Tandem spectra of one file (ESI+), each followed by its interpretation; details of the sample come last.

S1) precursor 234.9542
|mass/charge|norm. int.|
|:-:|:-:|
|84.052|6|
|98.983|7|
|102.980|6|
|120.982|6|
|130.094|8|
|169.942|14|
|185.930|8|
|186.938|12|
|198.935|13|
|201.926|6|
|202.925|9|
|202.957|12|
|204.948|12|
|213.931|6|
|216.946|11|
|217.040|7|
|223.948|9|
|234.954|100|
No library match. Formula: undetermined. Precursor loses H2O to 216.946, 2 H2O to 198.935. Elutes at 89 s.

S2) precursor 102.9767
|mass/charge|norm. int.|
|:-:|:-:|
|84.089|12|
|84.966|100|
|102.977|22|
Reads as inorganic or metal-containing ion. A better scan would help confirm this. Elutes at 86 s.

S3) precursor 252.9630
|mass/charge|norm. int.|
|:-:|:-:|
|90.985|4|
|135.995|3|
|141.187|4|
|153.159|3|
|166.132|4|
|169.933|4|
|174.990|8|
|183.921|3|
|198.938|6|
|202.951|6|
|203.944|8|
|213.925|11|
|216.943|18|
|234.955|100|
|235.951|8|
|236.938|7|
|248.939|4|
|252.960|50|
Reads as inorganic or metal-containing ion. Elutes at 82 s.

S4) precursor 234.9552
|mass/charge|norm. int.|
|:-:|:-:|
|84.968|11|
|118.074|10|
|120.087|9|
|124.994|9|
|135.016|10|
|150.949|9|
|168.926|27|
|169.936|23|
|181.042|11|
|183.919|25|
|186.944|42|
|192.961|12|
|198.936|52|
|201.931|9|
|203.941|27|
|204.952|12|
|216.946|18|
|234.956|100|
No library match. Formula: undetermined. Precursor loses H2O to 216.946, 2 H2O to 198.936. Elutes at 85 s.

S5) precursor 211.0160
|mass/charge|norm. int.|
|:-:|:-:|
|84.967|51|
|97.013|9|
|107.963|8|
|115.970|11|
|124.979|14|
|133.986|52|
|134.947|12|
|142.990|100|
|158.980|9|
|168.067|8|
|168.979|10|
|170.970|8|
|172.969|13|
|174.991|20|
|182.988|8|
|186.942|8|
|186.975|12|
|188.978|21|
Reads as inorganic or metal-containing ion. Elutes at 89 s.

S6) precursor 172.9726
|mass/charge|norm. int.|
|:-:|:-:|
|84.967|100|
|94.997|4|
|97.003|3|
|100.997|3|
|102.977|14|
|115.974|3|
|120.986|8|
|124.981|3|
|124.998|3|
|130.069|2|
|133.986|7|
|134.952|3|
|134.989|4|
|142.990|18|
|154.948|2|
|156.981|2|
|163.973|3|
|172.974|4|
Reads as inorganic or metal-containing ion. Elutes at 79 s.

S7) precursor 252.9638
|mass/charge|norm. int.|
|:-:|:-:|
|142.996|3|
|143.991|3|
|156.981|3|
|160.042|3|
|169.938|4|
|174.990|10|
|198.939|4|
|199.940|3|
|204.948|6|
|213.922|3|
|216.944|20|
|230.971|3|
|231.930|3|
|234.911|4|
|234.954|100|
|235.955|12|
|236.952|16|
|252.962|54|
Reads as inorganic or metal-containing ion. Elutes at 84 s.

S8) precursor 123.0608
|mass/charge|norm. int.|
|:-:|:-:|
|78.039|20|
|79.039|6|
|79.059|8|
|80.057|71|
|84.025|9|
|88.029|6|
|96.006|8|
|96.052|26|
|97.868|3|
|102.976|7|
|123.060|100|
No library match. Formula: undetermined. Precursor loses CH3NO to 78.039. Elutes at 95 s.

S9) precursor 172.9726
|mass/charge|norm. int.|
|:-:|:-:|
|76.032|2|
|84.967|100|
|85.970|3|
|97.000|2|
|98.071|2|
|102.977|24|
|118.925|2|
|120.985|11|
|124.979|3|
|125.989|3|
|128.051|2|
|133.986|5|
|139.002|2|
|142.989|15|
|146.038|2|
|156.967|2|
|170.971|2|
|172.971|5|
Reads as inorganic or metal-containing ion. Elutes at 80 s.

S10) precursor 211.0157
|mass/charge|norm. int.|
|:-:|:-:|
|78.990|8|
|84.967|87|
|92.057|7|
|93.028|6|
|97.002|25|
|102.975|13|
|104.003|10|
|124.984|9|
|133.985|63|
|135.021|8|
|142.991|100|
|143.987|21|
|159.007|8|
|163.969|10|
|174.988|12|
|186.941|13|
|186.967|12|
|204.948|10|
Reads as inorganic or metal-containing ion. Elutes at 89 s.

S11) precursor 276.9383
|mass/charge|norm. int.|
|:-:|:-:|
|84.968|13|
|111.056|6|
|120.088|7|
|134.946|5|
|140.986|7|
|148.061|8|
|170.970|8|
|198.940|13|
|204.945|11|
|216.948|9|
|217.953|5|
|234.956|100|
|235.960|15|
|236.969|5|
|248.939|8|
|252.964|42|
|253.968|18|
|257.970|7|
Reads as inorganic or metal-containing ion. A better scan would help confirm this. Elutes at 94 s.

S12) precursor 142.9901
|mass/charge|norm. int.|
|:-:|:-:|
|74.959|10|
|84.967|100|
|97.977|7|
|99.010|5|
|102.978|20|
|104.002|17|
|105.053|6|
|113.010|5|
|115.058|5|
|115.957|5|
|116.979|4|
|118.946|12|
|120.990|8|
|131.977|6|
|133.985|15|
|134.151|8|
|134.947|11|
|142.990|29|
Reads as inorganic or metal-containing ion. Elutes at 79 s.

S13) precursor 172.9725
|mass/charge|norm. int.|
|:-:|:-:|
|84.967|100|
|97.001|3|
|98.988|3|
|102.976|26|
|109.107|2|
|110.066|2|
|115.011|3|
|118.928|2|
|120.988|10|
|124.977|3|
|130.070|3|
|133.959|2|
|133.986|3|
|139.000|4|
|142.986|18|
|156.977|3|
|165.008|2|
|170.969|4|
Reads as inorganic or metal-containing ion. Elutes at 82 s.

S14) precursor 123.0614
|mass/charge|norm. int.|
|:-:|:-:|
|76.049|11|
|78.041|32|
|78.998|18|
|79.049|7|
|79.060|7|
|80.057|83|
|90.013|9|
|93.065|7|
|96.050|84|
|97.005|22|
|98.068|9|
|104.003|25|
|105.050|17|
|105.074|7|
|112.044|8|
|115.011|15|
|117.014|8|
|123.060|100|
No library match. Formula: undetermined. Precursor loses H2O to 105.050, HCN to 96.050, HNCO to 80.057, CH3NO to 78.041. Elutes at 86 s.

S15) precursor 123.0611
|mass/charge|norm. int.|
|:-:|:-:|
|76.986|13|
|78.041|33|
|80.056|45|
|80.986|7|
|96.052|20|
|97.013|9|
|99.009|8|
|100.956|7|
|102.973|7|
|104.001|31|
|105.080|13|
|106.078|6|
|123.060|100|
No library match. Formula: undetermined. Precursor loses HCN to 96.052, HNCO to 80.056, CH3NO to 78.041. Elutes at 79 s.

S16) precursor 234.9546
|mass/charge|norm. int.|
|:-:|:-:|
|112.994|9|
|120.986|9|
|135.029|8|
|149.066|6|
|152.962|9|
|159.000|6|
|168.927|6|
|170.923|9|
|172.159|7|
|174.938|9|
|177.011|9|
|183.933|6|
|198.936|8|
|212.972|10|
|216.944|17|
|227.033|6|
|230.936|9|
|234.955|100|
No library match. Formula: undetermined. Precursor loses H2O to 216.944, 2 H2O to 198.936. Elutes at 79 s.

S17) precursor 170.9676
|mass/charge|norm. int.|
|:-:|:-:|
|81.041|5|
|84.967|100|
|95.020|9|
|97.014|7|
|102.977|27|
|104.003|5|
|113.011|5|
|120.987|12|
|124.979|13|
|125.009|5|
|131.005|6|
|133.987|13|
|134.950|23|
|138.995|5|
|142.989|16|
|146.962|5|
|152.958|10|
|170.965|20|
Reads as inorganic or metal-containing ion. Elutes at 80 s.

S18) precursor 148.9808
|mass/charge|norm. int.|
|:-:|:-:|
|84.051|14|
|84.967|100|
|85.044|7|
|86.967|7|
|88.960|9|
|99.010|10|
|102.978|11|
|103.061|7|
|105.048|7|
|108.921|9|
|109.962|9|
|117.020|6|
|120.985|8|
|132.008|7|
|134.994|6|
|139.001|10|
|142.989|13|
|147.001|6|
Reads as inorganic or metal-containing ion. A better scan would help confirm this. Elutes at 93 s.

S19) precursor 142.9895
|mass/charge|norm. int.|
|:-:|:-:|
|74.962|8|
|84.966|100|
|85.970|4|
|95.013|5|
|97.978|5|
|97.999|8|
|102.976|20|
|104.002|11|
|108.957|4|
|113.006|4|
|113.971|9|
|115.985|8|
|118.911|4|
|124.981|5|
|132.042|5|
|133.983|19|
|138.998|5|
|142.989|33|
Reads as inorganic or metal-containing ion. Elutes at 81 s.

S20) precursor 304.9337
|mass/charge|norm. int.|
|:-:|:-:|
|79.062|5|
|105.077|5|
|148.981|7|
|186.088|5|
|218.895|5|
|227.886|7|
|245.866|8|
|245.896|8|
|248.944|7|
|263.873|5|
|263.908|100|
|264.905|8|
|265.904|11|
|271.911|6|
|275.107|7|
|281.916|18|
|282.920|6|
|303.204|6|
Reads as inorganic or metal-containing ion. A better scan would help confirm this. Elutes at 94 s.

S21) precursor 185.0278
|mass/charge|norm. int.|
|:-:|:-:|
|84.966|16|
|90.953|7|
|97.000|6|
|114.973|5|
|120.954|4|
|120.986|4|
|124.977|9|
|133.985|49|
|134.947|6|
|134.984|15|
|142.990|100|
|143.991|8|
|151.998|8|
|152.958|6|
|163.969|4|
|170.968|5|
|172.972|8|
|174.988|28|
Reads as inorganic or metal-containing ion. Elutes at 82 s.

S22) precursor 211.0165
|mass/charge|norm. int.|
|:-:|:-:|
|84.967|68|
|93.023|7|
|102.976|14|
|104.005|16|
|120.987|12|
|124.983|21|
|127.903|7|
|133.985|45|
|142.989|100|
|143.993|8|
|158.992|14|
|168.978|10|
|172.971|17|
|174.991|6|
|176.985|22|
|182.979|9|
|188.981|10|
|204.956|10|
Reads as inorganic or metal-containing ion. Elutes at 86 s.

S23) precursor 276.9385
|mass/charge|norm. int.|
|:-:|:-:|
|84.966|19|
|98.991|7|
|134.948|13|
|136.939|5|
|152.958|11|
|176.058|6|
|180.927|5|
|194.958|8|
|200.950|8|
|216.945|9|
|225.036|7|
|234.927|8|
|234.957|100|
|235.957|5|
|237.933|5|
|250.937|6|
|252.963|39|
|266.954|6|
Reads as inorganic or metal-containing ion. A better scan would help confirm this. Elutes at 95 s.

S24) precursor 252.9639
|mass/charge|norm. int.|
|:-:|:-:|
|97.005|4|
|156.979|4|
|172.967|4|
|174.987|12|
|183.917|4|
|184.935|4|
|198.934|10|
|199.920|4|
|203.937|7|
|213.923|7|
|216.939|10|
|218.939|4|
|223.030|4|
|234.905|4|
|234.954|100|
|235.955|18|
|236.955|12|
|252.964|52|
Reads as inorganic or metal-containing ion. Elutes at 81 s.

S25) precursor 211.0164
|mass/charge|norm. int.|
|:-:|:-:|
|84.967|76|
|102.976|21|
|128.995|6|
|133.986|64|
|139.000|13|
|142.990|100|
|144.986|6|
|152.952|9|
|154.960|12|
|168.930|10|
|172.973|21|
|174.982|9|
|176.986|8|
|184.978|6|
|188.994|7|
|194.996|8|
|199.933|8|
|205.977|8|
Reads as inorganic or metal-containing ion. A better scan would help confirm this. Elutes at 90 s.

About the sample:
Organism: Mus musculus
Acquired on: impact
Treatment: Leishmania major infection
Extract: aqueous (50% methanol)
Time: 8 weeks post-infection
Material: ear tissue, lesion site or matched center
Title: Leishmania major ear infection Apr 2017
